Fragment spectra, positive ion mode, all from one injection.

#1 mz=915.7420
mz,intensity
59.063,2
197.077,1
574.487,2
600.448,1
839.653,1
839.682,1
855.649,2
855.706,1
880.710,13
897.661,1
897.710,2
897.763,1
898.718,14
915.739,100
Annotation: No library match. Formula: undetermined. Losses from the precursor: NH3 to 898.718. Eluted at 8.4 min.

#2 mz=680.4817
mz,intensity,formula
439.202,4,C26H32O4P+
495.266,20,C30H40O4P+
551.327,25,C34H48O4P+
607.389,33,C38H56O4P+ loss of C4H11N
663.452,100,C42H64O4P+ loss of NH3
680.477,18,C42H67NO4P+ precursor
Annotation: Likely Tris(2,4-di-tert-butylphenyl)phosphate, CC(C)(C)c1ccc(OP(=O)(Oc2ccc(C(C)(C)C)cc2C(C)(C)C)Oc2ccc(C(C)(C)C)cc2C(C)(C)C)c(C(C)(C)C)c1 (C42H63O4P, [M+NH4]+). Confidence 0.73. Eluted at 8.4 min.
Candidates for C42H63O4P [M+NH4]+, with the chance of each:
Tris(2,4-di-tert-butylphenyl)phosphate, CC(C)(C)c1ccc(OP(=O)(Oc2ccc(C(C)(C)C)cc2C(C)(C)C)Oc2ccc(C(C)(C)C)cc2C(C)(C)C)c(C(C)(C)C)c1 0.73
tris(3,5-ditert-butylphenyl) phosphate, CC(C)(C)c1cc(OP(=O)(Oc2cc(C(C)(C)C)cc(C(C)(C)C)c2)Oc2cc(C(C)(C)C)cc(C(C)(C)C)c2)cc(C(C)(C)C)c1 0.04
not listed 0.23

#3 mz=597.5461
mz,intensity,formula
207.096,7,
313.273,13,C19H37O3+
341.307,22,
478.384,3,
562.447,14,
562.523,5,
579.535,100,C37H71O4+ loss of H2O
579.603,9,
580.530,10,
Annotation: Best ion formula, uncertain: C37H73O5+. Eluted at 8.4 min.

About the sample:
Organism: Aedes albopictus
Study design: Aedes albopictus were reared under short-day (diapause-inducing) or long-day (diapause-averting) photoperiod. Eggs were snap-frozen 11 days after oviposition. The study compares metabolomic and lipidomic profiles of diapausing and non-diapausing eggs.
Time: 11 days post-oviposition
Material: eggs
Method: QTOF positive mode
Treatment: short day photoperiod (8h light:16h dark), diapause
Data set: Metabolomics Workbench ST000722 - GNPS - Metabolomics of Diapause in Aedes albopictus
